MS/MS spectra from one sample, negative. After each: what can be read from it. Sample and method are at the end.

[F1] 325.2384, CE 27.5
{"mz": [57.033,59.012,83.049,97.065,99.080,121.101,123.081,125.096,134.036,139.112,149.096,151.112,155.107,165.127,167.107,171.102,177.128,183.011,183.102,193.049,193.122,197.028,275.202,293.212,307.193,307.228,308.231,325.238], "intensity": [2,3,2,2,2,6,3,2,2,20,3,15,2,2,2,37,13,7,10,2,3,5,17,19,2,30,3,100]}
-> Neutral losses: H2O to 307.228, CH4O to 293.212. No confident formula. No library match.

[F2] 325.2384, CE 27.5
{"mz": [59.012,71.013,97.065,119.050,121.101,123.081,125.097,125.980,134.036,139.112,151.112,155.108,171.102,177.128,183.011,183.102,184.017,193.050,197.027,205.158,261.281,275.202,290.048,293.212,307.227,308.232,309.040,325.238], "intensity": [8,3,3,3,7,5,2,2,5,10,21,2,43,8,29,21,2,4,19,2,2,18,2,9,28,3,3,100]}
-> Neutral losses: H2O to 307.227, CH4O to 293.212. No confident formula. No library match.

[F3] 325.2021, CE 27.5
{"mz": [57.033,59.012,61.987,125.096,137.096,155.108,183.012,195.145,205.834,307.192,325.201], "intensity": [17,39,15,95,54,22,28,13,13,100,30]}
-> Neutral losses: H2O to 307.192. Fragments with one fitting formula: 155.108 C9H15O2-. No confident formula. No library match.

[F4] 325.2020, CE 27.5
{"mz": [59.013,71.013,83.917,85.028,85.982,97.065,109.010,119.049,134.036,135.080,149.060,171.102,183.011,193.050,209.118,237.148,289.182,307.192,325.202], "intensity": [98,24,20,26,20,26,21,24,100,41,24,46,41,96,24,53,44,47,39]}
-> Likely formula C18H30O5 ([M-H]-, ion C18H29O5-).

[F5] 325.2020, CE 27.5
{"mz": [57.033,59.012,71.049,83.049,85.028,95.049,97.065,109.065,111.044,123.081,125.096,127.075,135.081,153.091,171.102,185.118,193.123,197.117,209.118,211.134,227.128,235.133,237.149,245.191,249.149,289.181,307.192,325.202], "intensity": [13,7,12,13,6,12,12,9,10,8,7,6,16,12,68,10,6,13,27,19,6,6,9,8,14,17,23,100], "label": ["","","","","","","","","C6H7O2-","","","","C9H11O-","","C9H15O3-","C10H17O3-","C12H17O2-","","C12H17O3-","C12H19O3-","","C14H19O3- (loss of C4H10O2)","C14H21O3- (loss of C4H8O2)","C17H25O- (loss of CH4O4)","C15H21O3- (loss of C3H8O2)","C18H25O3- (loss of 2 H2O)","C18H27O4- (loss of H2O)","precursor"]}
-> Tentative composition C18H29O5-. This spectrum alone may not be enough to confirm it.

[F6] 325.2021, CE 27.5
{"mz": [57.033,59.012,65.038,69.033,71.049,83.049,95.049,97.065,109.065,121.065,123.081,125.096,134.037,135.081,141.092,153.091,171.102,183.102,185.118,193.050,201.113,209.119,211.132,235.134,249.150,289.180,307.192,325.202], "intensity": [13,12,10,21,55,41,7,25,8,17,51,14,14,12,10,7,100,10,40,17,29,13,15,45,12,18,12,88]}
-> Neutral losses: H2O to 307.192, 2 H2O to 289.180. No confident formula. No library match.

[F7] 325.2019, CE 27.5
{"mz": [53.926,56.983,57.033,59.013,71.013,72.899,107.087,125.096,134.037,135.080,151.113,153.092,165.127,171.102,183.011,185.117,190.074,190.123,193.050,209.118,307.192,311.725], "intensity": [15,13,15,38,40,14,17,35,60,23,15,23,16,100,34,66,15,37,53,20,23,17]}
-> Likely formula C18H30O5 ([M-H]-, ion C18H29O5-).

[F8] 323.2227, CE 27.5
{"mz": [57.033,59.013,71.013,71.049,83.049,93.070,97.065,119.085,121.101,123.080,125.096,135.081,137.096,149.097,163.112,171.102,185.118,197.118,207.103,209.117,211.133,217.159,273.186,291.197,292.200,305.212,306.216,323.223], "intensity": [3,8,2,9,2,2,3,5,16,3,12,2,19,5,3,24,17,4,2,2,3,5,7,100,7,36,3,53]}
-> Neutral losses: H2O to 305.212, CH4O to 291.197. Tentative formulas, best first: C19H31O4-, score 0.88. If right, neutral C19H32O4, [M-H]-. Assuming C19H31O4-: main product ions: 305.212 C19H29O3-, 291.197 C18H27O3-, 273.186 C18H25O2-, 217.159 C15H21O-, 197.118 C11H17O3-, 185.118 C10H17O3-, 149.097 C10H13O-, 137.096 C9H13O-. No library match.

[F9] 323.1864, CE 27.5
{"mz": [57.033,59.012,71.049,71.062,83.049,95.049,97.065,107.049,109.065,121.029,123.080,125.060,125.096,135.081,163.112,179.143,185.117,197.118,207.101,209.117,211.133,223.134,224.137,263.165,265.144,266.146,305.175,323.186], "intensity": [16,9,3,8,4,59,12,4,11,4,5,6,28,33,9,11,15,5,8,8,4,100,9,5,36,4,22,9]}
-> Tentative composition C18H27O5-. This spectrum alone may not be enough to confirm it.

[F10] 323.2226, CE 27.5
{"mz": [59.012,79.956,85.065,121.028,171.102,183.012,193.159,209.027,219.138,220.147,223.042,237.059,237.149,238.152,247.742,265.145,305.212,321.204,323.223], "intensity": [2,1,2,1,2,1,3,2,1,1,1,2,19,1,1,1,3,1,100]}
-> Neutral losses: H2O to 305.212. Tentative formulas, best first: C19H31O4-, score 0.94. If right, neutral C19H32O4, [M-H]-. Assuming C19H31O4-: fragment formulas: 305.212 C19H29O3-, 237.149 C14H21O3-. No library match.

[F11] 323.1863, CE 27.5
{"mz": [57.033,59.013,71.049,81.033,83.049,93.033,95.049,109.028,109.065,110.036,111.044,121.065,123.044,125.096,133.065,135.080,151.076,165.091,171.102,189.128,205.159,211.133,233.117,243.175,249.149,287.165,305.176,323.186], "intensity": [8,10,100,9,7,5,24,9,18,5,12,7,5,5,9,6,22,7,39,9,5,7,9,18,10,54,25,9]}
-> Neutral losses: H2O to 305.176, 2 H2O to 287.165. No confident formula. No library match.

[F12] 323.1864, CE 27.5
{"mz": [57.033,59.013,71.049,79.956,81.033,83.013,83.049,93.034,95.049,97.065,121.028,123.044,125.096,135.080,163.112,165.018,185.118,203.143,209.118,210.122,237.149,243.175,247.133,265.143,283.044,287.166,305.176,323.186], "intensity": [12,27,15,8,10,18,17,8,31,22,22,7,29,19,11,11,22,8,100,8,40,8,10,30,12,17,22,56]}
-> Tentative composition C18H27O5-. This spectrum alone may not be enough to confirm it.

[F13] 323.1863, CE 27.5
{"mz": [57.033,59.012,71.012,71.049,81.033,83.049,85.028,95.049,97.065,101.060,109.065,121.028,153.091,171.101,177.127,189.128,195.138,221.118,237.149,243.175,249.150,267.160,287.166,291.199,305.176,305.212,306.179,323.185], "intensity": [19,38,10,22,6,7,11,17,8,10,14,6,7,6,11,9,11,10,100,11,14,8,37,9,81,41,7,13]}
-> Neutral losses: H2O to 305.176, 2 H2O to 287.166, C6H10O4 to 177.127. No confident formula. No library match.

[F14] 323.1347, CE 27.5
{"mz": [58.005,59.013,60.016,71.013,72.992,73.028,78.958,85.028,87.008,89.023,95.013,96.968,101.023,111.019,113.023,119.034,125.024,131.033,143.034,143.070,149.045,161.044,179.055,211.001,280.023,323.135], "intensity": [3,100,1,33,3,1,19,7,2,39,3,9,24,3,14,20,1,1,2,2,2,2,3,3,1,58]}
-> Tentative composition C13H23O9-. This spectrum alone may not be enough to confirm it.

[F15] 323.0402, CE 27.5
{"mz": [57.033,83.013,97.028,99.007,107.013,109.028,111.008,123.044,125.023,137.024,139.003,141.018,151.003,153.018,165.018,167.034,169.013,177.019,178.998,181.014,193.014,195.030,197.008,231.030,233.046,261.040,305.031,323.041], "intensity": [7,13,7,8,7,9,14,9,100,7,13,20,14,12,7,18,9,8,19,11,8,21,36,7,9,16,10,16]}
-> Composition C14H11O9-; not identified further.

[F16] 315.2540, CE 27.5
{"mz": [59.012,95.049,108.021,125.096,127.112,141.128,143.107,152.012,155.107,157.122,169.122,171.102,171.138,201.112,246.124,278.113,279.232,295.227,297.243,298.246,300.029,313.239,315.254], "intensity": [1,6,1,1,4,5,1,1,1,1,1,4,2,2,1,5,3,1,10,1,1,5,100], "label": ["","","","","C8H15O-","C9H17O-","","","C9H15O2-","","","C9H15O3-","C10H19O2-","C10H17O4-","","","C18H31O2- (loss of 2 H2O)","","C18H33O3- (loss of H2O)","","","","precursor"]}
-> [M-H]- of C18H36O4; a weak lead is 9,10-Dihydroxystearic acid, CCCCCCCCC(O)C(O)CCCCCCCC(=O)O or something close to it.
Chance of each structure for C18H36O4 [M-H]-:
- 9,10-Dihydroxystearic acid, CCCCCCCCC(O)C(O)CCCCCCCC(=O)O (52%)
- 8,10-dihydroxyoctadecanoic acid, CCCCCCCCC(O)CC(O)CCCCCCC(=O)O (5%)
- other (43%)

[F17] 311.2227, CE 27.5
{"mz": [57.033,99.080,113.096,121.102,125.096,127.112,129.091,139.112,155.107,169.122,171.102,172.105,179.037,181.122,183.102,183.138,185.117,193.123,197.117,199.133,201.112,211.133,256.150,275.201,292.252,293.212,293.245,311.223], "intensity": [2,3,2,1,3,5,5,9,4,2,52,2,1,4,3,2,6,1,8,3,8,13,1,4,1,24,1,100], "label": ["","","","","C8H13O-","C8H15O-","C7H13O2-","C9H15O-","","","C9H15O3-","","","","","","C10H17O3-","","C11H17O3-","C11H19O3-","C10H17O4-","C12H19O3-","","C18H27O2- (loss of 2 H2O)","","C18H29O3- (loss of H2O)","","precursor"]}
-> Tentative composition C18H31O4-. This spectrum alone may not be enough to confirm it.

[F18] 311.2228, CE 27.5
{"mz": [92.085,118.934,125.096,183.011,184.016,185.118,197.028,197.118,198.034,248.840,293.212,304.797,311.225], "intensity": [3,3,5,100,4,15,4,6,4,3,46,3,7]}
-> Tentative composition C18H31O4-. This spectrum alone may not be enough to confirm it.

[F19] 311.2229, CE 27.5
{"mz": [57.033,59.012,83.049,97.028,97.065,99.080,113.096,121.101,129.092,139.112,151.111,153.127,155.106,165.127,171.102,181.123,183.138,185.117,193.123,197.117,199.133,201.113,211.133,212.137,249.220,293.212,293.245,311.223], "intensity": [2,3,1,1,2,3,5,2,5,10,1,1,1,1,22,4,2,2,6,4,3,1,15,1,1,24,2,100], "label": ["","","","","","","","","C7H13O2-","","","","","","C9H15O3-","C11H17O2-","","","C12H17O2-","","C11H19O3-","C10H17O4-","C12H19O3-","","","C18H29O3- (loss of H2O)","","precursor"]}
-> Tentative composition C18H31O4-. This spectrum alone may not be enough to confirm it.

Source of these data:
Study organism: Indigofera bungeana
Acquired on: Q Exactive
Project: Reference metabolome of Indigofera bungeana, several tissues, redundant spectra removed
